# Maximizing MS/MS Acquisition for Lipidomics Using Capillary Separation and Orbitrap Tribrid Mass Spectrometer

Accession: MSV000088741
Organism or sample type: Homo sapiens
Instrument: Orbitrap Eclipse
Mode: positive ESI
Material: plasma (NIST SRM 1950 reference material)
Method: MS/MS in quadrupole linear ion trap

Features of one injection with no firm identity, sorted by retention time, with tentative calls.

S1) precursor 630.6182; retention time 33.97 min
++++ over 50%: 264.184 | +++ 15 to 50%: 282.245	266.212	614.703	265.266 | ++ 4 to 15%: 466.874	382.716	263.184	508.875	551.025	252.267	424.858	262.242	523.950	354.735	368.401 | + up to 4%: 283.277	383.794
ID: Ion formula probably C42H80NO2+. A better scan would help confirm this. Much of the strong signal is not assigned to this ion.

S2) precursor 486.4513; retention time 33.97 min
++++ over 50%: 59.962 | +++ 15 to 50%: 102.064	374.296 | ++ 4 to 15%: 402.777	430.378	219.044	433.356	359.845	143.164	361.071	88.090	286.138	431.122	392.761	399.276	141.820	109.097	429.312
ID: Ion formula probably C29H60NO4+. Much of the strong signal is not assigned to this ion.

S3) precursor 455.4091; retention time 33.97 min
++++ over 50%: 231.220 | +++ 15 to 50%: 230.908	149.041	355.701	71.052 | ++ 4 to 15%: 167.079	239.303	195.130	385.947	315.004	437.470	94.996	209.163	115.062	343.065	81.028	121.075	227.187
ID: Ion formula probably C28H55O4+. A better scan would help confirm this. Much of the strong signal is not assigned to this ion.

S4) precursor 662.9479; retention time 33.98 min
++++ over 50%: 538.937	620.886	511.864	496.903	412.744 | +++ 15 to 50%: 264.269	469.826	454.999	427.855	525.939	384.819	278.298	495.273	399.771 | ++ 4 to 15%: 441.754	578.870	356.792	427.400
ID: Reads as inorganic or metal-containing ion.

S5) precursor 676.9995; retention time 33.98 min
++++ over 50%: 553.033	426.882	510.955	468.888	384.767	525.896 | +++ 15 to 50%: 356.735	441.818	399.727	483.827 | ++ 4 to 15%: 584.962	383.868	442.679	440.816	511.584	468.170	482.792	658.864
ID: Reads as inorganic or metal-containing ion.

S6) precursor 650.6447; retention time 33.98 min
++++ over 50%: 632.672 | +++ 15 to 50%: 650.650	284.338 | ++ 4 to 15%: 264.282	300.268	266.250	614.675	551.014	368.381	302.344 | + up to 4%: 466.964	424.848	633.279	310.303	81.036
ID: Ion formula probably C42H84NO3+. Much of the strong signal is not assigned to this ion.

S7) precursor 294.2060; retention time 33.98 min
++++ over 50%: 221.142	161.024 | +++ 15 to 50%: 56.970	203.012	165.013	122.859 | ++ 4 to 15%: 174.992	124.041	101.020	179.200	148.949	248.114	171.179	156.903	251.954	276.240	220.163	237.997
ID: Ion formula probably C17H28NO3+.

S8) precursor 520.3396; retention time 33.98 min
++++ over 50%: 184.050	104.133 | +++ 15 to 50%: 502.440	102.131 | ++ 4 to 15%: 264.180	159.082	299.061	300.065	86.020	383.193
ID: The ion is C26H51NO7P+. A better scan would help confirm this.

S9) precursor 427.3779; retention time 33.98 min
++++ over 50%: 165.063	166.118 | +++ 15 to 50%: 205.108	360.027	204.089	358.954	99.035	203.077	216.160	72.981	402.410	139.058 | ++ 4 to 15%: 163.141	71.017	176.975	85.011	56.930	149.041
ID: The ion is C26H51O4+. A better scan would help confirm this. Much of the strong signal is not assigned to this ion.

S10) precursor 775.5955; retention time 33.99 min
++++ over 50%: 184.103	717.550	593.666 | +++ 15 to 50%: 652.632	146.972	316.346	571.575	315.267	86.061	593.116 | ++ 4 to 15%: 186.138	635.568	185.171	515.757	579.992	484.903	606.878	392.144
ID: Ion formula probably C42H84N2O8P+.

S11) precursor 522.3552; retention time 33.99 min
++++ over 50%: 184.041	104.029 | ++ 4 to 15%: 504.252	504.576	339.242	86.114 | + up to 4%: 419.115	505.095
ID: Ion formula probably C26H53NO7P+. A better scan would help confirm this.

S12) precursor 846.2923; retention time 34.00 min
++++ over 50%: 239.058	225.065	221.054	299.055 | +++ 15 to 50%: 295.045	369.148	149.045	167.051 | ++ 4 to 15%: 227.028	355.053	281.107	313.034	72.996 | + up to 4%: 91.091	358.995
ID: Reads as siloxane background ion. A better scan would help confirm this.

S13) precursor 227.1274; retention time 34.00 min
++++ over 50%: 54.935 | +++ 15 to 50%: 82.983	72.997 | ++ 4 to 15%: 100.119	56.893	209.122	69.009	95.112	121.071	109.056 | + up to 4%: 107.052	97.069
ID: The ion is C12H19O4+. A better scan would help confirm this. Much of the strong signal is not assigned to this ion.

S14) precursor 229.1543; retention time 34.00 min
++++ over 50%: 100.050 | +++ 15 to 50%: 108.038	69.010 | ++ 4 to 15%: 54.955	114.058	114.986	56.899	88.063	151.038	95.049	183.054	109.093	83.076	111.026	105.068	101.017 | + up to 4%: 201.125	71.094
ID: Ion formula probably C11H21N2O3+. A better scan would help confirm this. Much of the strong signal is not assigned to this ion.

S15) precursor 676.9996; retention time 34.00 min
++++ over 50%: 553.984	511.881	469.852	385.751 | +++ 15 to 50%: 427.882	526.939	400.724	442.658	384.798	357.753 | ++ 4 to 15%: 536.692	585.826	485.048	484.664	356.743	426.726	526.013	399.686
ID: Reads as inorganic or metal-containing ion.

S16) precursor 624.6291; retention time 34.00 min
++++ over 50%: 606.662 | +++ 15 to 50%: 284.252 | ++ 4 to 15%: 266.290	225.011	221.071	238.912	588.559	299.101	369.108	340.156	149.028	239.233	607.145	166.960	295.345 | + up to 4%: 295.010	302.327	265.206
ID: The ion is C40H82NO3+. A better scan would help confirm this. Much of the strong signal is not assigned to this ion.

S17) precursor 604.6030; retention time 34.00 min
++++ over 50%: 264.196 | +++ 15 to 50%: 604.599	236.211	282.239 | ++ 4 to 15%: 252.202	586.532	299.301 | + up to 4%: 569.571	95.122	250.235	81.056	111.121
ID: Ion formula probably C40H78NO2+.

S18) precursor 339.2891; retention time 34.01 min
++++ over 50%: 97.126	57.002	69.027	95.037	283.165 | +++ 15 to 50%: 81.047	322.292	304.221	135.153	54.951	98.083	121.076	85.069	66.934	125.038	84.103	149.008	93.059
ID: Not annotated.

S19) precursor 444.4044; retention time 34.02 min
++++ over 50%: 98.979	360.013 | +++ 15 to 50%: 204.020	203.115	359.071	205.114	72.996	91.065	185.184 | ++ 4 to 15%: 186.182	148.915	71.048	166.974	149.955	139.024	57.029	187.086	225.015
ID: The ion is C26H54NO4+. A better scan would help confirm this. Much of the strong signal is not assigned to this ion.

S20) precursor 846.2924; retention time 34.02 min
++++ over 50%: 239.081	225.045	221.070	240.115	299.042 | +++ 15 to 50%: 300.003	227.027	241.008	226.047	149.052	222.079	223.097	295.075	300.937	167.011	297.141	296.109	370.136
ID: Reads as siloxane background ion. A better scan would help confirm this.

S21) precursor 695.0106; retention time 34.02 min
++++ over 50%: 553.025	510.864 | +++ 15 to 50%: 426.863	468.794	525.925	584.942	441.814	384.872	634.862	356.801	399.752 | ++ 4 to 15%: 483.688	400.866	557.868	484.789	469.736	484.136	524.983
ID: Reads as inorganic or metal-containing ion.

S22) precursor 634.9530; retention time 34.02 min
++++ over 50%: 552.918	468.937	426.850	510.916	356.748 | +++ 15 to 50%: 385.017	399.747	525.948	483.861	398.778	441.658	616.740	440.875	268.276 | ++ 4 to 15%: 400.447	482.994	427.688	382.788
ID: Reads as inorganic or metal-containing ion.

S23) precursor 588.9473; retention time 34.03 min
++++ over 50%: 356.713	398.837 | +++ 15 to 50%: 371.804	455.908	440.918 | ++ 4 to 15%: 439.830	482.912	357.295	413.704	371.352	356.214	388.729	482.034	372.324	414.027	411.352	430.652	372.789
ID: Reads as inorganic or metal-containing ion.

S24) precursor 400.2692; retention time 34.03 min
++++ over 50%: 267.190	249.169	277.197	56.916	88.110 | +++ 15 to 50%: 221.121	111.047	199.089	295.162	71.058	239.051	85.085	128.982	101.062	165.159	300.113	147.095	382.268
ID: Ion formula probably C21H38NO6+. Much of the strong signal is not assigned to this ion.

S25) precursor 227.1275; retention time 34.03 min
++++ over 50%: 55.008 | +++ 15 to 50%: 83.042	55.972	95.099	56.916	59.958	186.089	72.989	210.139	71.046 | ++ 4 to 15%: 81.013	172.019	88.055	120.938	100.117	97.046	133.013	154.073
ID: The ion is C12H19O4+. A better scan would help confirm this. Much of the strong signal is not assigned to this ion.
